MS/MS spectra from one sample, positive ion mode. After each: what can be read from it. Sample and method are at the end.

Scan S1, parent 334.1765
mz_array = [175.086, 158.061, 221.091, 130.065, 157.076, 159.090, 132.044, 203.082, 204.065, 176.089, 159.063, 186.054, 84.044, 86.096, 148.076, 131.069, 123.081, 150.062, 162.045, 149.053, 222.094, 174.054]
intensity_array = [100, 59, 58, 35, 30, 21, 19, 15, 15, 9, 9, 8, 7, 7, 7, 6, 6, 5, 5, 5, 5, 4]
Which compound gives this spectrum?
C17H24N3O4+; most likely C17H23N3O4 as [M+H]+. No structure assigned. Likely class: Carboxylic acids and derivatives. Confidence 0.80. RT = 1.1 min.
Candidates for C17H23N3O4 [M+H]+, with the chance of each: CC(C)CC(NC(=O)C(N)CC1C(=O)Nc2ccccc21)C(=O)O, p=0.11 | CC(C)CC(N)C(=O)NC(CC1C(=O)Nc2ccccc21)C(=O)O (in silico), p=0.04 | none of these, p=0.85
Peaks: 84.044 C4H6NO+ | 86.096 C5H12N+ | 130.065 C9H8N+ | 132.044 C8H6NO+ | 148.076 C9H10NO+ | 157.076 C10H9N2+ | 158.061 C10H8NO+ | 159.090 C10H11N2+ | 174.054 C10H8NO2+ | 175.086 C10H11N2O+ | 186.054 C11H8NO2+ | 203.082 C11H11N2O2+ | 204.065 C11H10NO3+ | 221.091 C11H13N2O3+

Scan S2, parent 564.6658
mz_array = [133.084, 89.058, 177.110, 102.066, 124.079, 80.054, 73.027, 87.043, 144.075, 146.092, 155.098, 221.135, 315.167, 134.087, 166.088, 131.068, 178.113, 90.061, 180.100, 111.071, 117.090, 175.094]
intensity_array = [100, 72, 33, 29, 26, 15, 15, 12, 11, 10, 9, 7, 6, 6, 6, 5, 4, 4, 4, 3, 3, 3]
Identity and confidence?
By mass alone: 144.075 C5H10N3O2+, 89.058 C4H9O2+, 87.043 C4H7O2+, 73.027 C3H5O2+. Formula: undetermined. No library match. RT = 4.6 min

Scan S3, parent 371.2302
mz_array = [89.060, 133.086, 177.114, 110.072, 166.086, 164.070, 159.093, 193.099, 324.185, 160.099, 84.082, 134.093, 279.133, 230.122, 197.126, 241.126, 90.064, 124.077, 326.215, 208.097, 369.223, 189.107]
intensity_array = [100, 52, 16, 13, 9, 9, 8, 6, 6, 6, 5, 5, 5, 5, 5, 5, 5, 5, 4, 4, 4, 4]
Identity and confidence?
Tentative composition C16H35O9+. This ion alone may not settle the call. Confidence 0.80. RT = 3.4 min.
Peaks: 89.060 C4H9O2+ | 133.086 C6H13O3+ | 193.099 C15H13+ | 241.126 C9H21O7+

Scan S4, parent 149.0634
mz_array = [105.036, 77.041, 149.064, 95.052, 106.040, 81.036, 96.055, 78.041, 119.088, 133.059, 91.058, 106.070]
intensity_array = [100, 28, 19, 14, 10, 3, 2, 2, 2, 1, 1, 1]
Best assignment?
Tentative formulas, best first: C6H13O2S+ (52% of fragment height). The first would be C6H12O2S as [M+H]+. If C6H13O2S+: fragments: 105.036 C4H9OS+, 77.041 C3H9S+. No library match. RT = 4.3 min

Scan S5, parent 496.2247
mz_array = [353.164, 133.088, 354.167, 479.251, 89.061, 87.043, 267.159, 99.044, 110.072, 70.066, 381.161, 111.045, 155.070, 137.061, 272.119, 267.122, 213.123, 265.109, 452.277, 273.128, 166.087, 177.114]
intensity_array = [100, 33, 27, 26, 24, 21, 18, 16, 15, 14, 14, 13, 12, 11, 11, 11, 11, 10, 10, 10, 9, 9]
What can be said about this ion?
By mass alone: 89.061 C4H9O2+, 87.043 C4H7O2+, 70.066 C4H8N+. Formula: undetermined. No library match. RT = 3.6 min

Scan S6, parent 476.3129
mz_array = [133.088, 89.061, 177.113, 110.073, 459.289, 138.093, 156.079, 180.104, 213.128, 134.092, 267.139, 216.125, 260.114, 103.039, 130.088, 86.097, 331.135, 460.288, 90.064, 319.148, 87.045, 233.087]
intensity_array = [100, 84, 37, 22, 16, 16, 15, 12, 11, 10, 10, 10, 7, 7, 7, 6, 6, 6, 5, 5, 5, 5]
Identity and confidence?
Losses from the precursor: NH3 to 459.289. By mass alone: 89.061 C4H9O2+, 87.045 C4H7O2+, 86.097 C5H12N+. Formula: undetermined. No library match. RT = 3.7 min

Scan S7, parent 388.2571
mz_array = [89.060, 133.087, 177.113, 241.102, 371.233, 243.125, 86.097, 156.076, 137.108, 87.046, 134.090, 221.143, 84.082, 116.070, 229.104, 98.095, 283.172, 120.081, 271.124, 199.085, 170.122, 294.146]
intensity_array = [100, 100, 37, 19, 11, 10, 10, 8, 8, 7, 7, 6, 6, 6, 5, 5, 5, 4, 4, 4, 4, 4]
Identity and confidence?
[M+NH4]+ of C16H34O9, probably Octaethylene glycol, OCCOCCOCCOCCOCCOCCOCCOCCO. Likely class: Organooxygen compounds. Confidence 0.89. RT = 3.4 min.
Candidates for C16H34O9 [M+NH4]+, with the chance of each: Octaethylene glycol, OCCOCCOCCOCCOCCOCCOCCOCCO, p=0.89 | none of these, p=0.11
Peaks: 89.060 C4H9O2+ from *CCOCCO | 133.087 C6H13O3+ from *CCOCCOCCO | 177.113 C8H17O4+ from *CCOCCOCCOCCO | 283.172 C12H27O7+ from *OCCOCCOCCOCCOCCOCCO

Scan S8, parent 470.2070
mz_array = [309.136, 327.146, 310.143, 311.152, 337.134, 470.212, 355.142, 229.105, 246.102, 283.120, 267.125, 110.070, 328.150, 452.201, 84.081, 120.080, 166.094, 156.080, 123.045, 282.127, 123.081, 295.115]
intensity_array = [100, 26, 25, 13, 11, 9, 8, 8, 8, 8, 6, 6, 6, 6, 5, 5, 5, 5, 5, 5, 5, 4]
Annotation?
By mass alone: 84.081 C5H10N+. Tentative formulas, best first: C28H28N3O4+ (93% of fragment height). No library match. RT = 3.3 min

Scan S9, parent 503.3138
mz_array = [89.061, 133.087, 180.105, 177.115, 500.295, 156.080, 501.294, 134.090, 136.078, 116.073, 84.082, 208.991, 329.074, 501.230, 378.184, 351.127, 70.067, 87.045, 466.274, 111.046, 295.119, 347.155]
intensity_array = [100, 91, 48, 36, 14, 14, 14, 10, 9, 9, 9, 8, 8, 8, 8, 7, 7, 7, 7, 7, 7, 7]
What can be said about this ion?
By mass alone: 89.061 C4H9O2+, 87.045 C4H7O2+, 84.082 C5H10N+. Formula: undetermined. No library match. RT = 3.8 min

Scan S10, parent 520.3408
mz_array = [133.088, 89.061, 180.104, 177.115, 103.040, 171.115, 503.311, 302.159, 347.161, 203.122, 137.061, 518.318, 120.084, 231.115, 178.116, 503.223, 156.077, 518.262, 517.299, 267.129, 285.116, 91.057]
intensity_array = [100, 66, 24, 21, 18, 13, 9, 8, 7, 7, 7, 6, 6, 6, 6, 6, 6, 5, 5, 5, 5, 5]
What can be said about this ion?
By mass alone: 89.061 C4H9O2+. Tentative formulas, best first: C25H50N3O6S+ (87% of fragment height). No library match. RT = 3.8 min

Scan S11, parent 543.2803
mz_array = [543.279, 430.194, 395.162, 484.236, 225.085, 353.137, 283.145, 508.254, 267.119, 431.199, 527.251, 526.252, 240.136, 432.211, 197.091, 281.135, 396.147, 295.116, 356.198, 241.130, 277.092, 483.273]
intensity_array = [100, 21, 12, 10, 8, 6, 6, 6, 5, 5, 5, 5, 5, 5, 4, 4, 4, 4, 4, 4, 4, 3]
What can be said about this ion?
Losses from the precursor: NH3 to 526.252. Tentative formulas, best first: C28H39N4O7+ (95% of fragment height). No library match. RT = 3.3 min

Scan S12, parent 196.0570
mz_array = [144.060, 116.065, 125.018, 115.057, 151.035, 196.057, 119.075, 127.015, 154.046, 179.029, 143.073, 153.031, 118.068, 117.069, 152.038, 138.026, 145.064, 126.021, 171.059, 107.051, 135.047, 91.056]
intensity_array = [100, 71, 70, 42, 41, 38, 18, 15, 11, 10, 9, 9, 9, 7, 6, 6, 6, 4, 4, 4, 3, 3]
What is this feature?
Losses from the precursor: NH3 to 179.029, C2H2O to 154.046, CH3NO to 151.035. Formula: undetermined. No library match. RT = 4.2 min

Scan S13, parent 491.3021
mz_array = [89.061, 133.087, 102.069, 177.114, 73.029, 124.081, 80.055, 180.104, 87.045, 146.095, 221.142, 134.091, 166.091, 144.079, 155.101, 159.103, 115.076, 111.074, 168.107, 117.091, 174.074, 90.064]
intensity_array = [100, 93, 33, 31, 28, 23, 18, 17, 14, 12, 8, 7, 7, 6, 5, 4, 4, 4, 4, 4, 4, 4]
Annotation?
By mass alone: 89.061 C4H9O2+, 87.045 C4H7O2+, 73.029 C3H5O2+. Formula: undetermined. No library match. RT = 4.5 min

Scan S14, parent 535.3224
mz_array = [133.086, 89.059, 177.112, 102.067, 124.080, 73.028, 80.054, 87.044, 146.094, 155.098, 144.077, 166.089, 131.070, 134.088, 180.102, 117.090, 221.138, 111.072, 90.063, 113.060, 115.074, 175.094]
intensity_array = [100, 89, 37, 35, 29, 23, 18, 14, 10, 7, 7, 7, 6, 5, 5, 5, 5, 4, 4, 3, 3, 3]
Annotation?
By mass alone: 89.059 C4H9O2+, 87.044 C4H7O2+, 73.028 C3H5O2+. Formula: undetermined. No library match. RT = 4.6 min

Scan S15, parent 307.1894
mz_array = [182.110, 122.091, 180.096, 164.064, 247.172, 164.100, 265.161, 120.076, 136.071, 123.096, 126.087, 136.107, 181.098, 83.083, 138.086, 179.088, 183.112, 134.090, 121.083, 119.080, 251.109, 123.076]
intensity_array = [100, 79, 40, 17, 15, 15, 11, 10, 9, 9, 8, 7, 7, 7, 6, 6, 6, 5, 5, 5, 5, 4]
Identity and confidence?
Tentative composition C18H27O4+. This ion alone may not settle the call. Some main peaks are unassigned, so the spectrum may be mixed. RT = 4.7 min

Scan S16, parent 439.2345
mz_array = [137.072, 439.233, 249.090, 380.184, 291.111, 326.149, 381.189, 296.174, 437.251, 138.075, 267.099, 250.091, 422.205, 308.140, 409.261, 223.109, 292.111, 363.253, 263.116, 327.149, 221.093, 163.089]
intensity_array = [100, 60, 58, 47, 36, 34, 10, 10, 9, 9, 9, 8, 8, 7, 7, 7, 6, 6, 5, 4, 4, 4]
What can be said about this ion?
Tentative formulas, best first: C24H31N4O4+ (89% of fragment height). The first would be C24H30N4O4 as [M+H]+. If C24H31N4O4+: fragment formulas: 422.205 C24H28N3O4+, 380.184 C23H26NO4+, 327.149 C22H19N2O+, 326.149 C18H20N3O3+, 296.174 C18H22N3O+, 267.099 C17H15O3+, 263.116 C17H15N2O+, 249.090 C17H13O2+. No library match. RT = 3.5 min

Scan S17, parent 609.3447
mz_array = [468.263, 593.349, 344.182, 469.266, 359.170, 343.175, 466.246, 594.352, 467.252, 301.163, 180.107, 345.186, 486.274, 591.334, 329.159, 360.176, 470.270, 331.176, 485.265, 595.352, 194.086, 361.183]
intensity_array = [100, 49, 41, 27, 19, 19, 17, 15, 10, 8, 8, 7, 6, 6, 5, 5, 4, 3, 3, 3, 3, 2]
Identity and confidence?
Tentative formulas, best first: C37H45N4O4+ (89% of fragment height). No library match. RT = 4.3 min

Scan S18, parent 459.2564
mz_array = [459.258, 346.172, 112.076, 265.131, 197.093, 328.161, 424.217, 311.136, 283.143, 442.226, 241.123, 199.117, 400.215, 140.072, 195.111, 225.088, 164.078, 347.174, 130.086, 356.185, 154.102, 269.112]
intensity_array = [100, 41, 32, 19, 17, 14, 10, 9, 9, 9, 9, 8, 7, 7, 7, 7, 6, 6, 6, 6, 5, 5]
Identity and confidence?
Losses from the precursor: NH3 to 442.226, H2O + NH3 to 424.217. Formula: undetermined. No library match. RT = 1.2 min

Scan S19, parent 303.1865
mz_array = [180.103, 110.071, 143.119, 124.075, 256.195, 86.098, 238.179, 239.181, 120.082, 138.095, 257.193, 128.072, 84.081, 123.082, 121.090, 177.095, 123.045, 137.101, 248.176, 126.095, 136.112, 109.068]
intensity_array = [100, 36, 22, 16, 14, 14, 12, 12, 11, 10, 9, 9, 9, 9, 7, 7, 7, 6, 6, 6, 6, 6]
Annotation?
By mass alone: 136.112 C9H14N+, 86.098 C5H12N+, 84.081 C5H10N+. Formula: undetermined. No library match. RT = 3.7 min

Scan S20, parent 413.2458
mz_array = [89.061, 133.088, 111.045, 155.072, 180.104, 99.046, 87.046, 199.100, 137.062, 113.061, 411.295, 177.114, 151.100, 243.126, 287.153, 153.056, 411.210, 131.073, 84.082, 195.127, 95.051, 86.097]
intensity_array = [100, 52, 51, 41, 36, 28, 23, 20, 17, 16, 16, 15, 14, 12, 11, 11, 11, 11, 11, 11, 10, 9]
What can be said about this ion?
By mass alone: 113.061 C6H9O2+, 89.061 C4H9O2+, 86.097 C5H12N+, 84.082 C5H10N+. Formula: undetermined. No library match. RT = 3.9 min

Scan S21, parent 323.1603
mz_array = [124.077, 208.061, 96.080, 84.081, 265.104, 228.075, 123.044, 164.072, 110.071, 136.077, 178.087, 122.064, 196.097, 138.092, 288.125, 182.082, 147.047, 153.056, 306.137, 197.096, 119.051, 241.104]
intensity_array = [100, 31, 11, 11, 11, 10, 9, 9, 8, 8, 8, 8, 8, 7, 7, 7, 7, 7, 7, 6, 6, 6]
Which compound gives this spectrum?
Composition C16H23N2O5+; not identified further. This scan alone may not settle the call. Confidence 0.96. RT = 3.5 min.
Peaks: 84.081 C5H10N+ | 96.080 C6H10N+ | 123.044 C7H7O2+ | 124.077 C7H10NO+ | 136.077 C8H10NO+ | 138.092 C8H12NO+ | 178.087 C10H12NO2+ | 182.082 C9H12NO3+ | 196.097 C10H14NO3+ | 197.096 C14H13O+ | 208.061 C10H10NO4+ | 265.104 C14H17O5+

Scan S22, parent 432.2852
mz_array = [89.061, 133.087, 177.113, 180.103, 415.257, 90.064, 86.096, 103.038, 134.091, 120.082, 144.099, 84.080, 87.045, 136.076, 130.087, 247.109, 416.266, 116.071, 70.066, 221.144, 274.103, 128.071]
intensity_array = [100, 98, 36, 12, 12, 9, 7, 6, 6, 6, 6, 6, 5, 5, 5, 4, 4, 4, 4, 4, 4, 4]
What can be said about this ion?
[M+NH4]+ of C18H38O10, probably Nonaethylene glycol, OCCOCCOCCOCCOCCOCCOCCOCCOCCO. Likely class: Organooxygen compounds. Confidence 0.83. RT = 3.6 min.
Candidates for C18H38O10 [M+NH4]+, with the chance of each: Nonaethylene glycol, OCCOCCOCCOCCOCCOCCOCCOCCOCCO, p=0.83 | none of these, p=0.17
Peaks: 87.045 C4H7O2+ | 89.061 C4H9O2+ from *CCOCCO | 103.038 C4H7O3+ | 133.087 C6H13O3+ from *CCOCCOCCO | 177.113 C8H17O4+ from *CCOCCOCCOCCO

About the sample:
Source: Homo sapiens
MS platform: maXis
This injection: extract: 90% ethanol, resuspended in 50% methanol; method: C18 RP-UHPLC, positive ESI, Bruker maXis Impact HD; material: feces (swab extract)
Title: feeding study
Accession: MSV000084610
